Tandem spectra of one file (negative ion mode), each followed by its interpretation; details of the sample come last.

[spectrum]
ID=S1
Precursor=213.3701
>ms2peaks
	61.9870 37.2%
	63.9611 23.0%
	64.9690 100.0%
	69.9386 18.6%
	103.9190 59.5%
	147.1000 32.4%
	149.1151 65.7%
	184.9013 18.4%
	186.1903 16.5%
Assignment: Likely inorganic or metal-containing ion. This scan alone may not settle the call. Elutes at 2.2 min. Energy setting: 30.

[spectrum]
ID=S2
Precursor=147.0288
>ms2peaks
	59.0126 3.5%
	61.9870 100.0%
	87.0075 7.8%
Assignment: Best ion formula, uncertain: C5H7O5-. Another ion of the same compound would help confirm this. Much of the strong signal is not assigned to this ion. The spectrum may be mixed. Elutes at 2.2 min. Energy setting: 30.

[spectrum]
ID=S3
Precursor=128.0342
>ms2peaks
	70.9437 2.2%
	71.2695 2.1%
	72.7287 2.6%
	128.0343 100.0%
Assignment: Best ion formula, uncertain: C5H6NO3-. This scan alone may not settle the call. Elutes at 2.2 min. Energy setting: 30.

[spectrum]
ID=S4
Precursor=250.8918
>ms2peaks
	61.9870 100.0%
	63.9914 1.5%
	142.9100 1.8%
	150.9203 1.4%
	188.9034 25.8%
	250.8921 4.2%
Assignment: Likely inorganic or metal-containing ion. Elutes at 2.2 min. Energy setting: 30.

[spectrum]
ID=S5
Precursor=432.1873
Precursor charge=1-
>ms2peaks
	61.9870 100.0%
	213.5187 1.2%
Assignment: Best ion formula, uncertain: C19H30NO10-. This scan alone may not settle the call. Elutes at 2.2 min. Energy setting: 30.

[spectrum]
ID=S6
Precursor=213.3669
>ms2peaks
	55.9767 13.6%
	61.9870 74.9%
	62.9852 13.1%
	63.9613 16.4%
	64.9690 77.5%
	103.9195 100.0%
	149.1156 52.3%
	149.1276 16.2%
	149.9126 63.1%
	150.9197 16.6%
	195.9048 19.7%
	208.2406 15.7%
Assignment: No formula scored well. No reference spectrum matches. Elutes at 2.2 min. Energy setting: 30.

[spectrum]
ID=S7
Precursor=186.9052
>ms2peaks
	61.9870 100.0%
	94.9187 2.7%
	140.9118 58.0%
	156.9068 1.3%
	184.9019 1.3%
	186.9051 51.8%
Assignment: Likely inorganic or metal-containing ion. Elutes at 2.2 min. Energy setting: 30.

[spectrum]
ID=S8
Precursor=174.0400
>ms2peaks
	71.0125 2.3%
	83.0127 3.6%
	84.0079 7.3% (C3H2NO2- (C3H6O3 lost))
	87.0075 100.0% (C3H3O3- (C3H5NO2 lost))
	99.0076 8.8% (C4H3O3- (C2H5NO2 lost))
	99.9246 3.3%
	111.0076 1.2%
	115.9196 3.0%
	116.9274 3.5%
	126.0186 8.0% (C5H4NO3- (CH4O2 lost))
Assignment: Best ion formula, uncertain: C6H8NO5-. Elutes at 2.3 min. Energy setting: 30.

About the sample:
Organism or sample type: Arabidopsis thaliana
Mass spectrometer: Thermo Q Exactive HF hybrid Orbitrap
Material: plant tissue
Method: HILIC amide, negative mode
Title: Arabidopsis Nit1 knockout metabolomics
